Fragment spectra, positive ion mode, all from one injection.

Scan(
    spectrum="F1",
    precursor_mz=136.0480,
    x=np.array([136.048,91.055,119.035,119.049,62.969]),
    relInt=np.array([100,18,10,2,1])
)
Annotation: Tentative composition C4H7N3NaO+. This ion alone may not settle the call. It comes off at 0.3 min.

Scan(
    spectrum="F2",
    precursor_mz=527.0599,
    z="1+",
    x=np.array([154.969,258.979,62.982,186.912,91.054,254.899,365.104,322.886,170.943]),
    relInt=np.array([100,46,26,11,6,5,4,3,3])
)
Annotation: Reads as inorganic or metal-containing ion. (p = 0.65). It comes off at 0.4 min.

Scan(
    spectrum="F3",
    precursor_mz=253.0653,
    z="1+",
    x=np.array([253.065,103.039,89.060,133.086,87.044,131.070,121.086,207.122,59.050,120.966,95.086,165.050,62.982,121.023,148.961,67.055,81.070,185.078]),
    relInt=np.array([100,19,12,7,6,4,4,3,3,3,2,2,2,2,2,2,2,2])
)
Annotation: Fragments with one fitting formula: 95.086 C7H11+, 87.044 C4H7O2+, 81.070 C6H9+, 67.055 C5H7+, 59.050 C3H7O+. Candidate ion formulas, none certain: C7H13N2O8+ 0.15; C9H18O4PS+ 0.15. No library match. It comes off at 0.6 min.

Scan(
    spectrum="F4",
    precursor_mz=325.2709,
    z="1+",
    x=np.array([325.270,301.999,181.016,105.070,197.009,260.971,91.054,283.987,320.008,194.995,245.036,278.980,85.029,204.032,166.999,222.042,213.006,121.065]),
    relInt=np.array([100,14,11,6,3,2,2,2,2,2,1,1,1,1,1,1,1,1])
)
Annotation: Fragments with one fitting formula: 121.065 C8H9O+, 105.070 C8H9+, 91.054 C7H7+, 85.029 C4H5O2+. No confident formula. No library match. It comes off at 0.6 min.

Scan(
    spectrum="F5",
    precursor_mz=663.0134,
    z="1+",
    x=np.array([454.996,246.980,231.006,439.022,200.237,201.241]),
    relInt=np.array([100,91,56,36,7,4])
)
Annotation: Candidate ion formulas, none certain: C28H17NaO16P+ 0.52; C23H21O19P2+ 0.19. Top candidate: [M+Na]+ of C28H17O16P. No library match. It comes off at 0.7 min.

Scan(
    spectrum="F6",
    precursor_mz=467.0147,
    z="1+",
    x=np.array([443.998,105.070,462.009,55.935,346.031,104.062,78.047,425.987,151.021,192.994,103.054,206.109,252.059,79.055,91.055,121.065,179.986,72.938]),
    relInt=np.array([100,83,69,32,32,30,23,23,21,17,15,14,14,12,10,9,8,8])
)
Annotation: Reads as iron adduct ion (FeC17H17NO11+). (p = 0.57). It comes off at 0.7 min.

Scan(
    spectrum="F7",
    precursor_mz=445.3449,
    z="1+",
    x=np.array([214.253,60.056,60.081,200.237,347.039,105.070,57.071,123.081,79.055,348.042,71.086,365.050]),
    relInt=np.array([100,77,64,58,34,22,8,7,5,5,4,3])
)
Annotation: Fragments with one fitting formula: 123.081 C8H11O+, 105.070 C8H9+, 60.081 C3H10N+, 57.071 C4H9+. No confident formula. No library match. It comes off at 0.7 min.

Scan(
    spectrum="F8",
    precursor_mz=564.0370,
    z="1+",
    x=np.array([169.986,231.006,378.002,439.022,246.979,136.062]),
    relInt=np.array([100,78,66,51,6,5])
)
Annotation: No confident formula. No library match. It comes off at 0.7 min.

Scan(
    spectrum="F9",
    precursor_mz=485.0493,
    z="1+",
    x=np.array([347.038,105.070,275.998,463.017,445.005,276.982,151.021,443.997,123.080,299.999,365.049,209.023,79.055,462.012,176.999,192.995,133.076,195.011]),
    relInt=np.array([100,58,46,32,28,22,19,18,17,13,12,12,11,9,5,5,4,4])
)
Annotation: Fragments with one fitting formula: 123.080 C8H11O+, 105.070 C8H9+, 79.055 C6H7+. No confident formula. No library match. It comes off at 0.7 min.

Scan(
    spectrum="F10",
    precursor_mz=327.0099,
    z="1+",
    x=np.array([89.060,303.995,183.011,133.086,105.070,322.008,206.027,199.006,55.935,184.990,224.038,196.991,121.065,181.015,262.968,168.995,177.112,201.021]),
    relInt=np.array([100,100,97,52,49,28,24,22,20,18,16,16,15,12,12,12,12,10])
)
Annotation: Reads as iron adduct ion (FeC11H15N2O4S+). (p = 0.76). It comes off at 0.7 min.

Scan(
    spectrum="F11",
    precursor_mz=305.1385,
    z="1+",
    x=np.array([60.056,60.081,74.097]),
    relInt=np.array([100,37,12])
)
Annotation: Fragments with one fitting formula: 74.097 C4H12N+, 60.081 C3H10N+. Candidate ion formulas, none certain: C18H17N4O+ 0.08. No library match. It comes off at 0.8 min.

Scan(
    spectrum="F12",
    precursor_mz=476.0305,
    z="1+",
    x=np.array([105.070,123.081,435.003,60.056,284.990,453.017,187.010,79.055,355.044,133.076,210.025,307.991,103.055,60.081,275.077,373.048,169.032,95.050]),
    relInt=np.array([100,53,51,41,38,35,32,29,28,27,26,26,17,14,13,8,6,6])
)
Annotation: Fragments with one fitting formula: 123.081 C8H11O+, 105.070 C8H9+, 103.055 C8H7+, 95.050 C6H7O+, 79.055 C6H7+, 60.081 C3H10N+. No confident formula. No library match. It comes off at 1.2 min.

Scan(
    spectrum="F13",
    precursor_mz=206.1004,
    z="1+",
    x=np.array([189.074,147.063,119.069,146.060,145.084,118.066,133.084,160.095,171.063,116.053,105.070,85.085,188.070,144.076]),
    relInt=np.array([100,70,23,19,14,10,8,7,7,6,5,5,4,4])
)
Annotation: Reads as magnesium adduct ion (MgC8H17NO2Na+). (p = 0.74). It comes off at 1.3 min.

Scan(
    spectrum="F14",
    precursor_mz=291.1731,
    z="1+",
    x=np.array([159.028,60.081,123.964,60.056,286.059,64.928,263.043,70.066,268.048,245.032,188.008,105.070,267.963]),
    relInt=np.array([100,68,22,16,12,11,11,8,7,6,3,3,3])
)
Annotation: Fragments with one fitting formula: 70.066 C4H8N+, 60.081 C3H10N+. No confident formula. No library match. It comes off at 1.6 min.

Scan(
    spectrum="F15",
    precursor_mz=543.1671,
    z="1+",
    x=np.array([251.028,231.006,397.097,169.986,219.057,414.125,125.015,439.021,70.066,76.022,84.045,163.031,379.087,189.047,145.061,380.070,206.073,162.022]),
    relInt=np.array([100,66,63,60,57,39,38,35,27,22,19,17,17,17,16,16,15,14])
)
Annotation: Precursor loses C5H7NO3 to 414.125. Fragments with one fitting formula: 145.061 C5H9N2O3+, 84.045 C4H6NO+, 70.066 C4H8N+. No confident formula. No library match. It comes off at 2.0 min.

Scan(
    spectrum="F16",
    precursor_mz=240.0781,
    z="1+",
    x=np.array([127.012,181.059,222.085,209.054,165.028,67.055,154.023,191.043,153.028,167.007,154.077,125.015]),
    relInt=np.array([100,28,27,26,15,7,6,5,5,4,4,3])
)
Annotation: Tentative composition C12H15ClNO2+. The call may need more than this one scan. Much of the strong signal is not assigned to this ion. It comes off at 2.4 min.

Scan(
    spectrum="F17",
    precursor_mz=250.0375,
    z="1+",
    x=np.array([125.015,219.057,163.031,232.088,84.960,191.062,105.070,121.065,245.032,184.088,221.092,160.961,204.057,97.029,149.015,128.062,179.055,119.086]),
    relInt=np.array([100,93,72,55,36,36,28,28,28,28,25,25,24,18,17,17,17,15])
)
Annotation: Fragments with one fitting formula: 121.065 C8H9O+, 105.070 C8H9+, 97.029 C5H5O2+. No confident formula. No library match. It comes off at 2.4 min.

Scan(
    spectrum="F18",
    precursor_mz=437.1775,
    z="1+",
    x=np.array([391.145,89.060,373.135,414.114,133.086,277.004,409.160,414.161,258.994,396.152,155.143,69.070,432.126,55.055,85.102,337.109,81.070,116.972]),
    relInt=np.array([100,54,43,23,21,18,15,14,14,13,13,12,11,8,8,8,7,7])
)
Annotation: Fragments with one fitting formula: 89.060 C4H9O2+, 85.102 C6H13+, 81.070 C6H9+, 69.070 C5H9+, 55.055 C4H7+. No confident formula. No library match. It comes off at 2.6 min.

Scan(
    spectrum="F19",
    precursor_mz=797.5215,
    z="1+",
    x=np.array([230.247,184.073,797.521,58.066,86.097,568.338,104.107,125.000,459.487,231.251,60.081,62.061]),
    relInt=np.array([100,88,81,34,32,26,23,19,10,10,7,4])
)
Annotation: Fragments with one fitting formula: 104.107 C5H14NO+, 86.097 C5H12N+, 60.081 C3H10N+, 58.066 C3H8N+. No confident formula. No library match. It comes off at 2.8 min.

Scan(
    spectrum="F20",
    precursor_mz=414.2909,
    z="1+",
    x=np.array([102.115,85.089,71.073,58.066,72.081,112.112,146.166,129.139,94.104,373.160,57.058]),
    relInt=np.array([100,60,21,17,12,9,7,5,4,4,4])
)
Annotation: Fragments with one fitting formula: 146.166 C7H20N3+, 129.139 C7H17N2+, 112.112 C7H14N+, 72.081 C4H10N+, 58.066 C3H8N+. Candidate ion formulas, none certain: C28H36N3+ 0.16. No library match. It comes off at 5.8 min.

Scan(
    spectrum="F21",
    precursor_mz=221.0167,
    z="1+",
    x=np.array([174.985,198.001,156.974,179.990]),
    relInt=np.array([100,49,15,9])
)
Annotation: Reads as inorganic or metal-containing ion. (p = 0.80). It comes off at 6.1 min.

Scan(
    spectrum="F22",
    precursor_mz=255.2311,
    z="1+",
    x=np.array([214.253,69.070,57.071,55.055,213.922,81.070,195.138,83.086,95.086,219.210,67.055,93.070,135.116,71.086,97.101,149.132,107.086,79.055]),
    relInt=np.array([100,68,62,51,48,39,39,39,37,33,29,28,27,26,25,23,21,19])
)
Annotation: The ion is C16H31O2+. (p = 1.00). It comes off at 7.5 min.
Peaks:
  55.055 C4H7+
  57.071 C4H9+
  67.055 C5H7+
  69.070 C5H9+
  71.086 C5H11+
  79.055 C6H7+
  81.070 C6H9+
  83.086 C6H11+
  93.070 C7H9+
  95.086 C7H11+
  97.101 C7H13+
  107.086 C8H11+
  135.116 C10H15+
  219.210 C16H27+ (loss of 2 H2O)

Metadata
Organism or sample type: Mus musculus
Mass spectrometer: q-exactive plus
This injection: treatment: uninfected control; health: healthy control; material: left ventricle, outer wall
Project: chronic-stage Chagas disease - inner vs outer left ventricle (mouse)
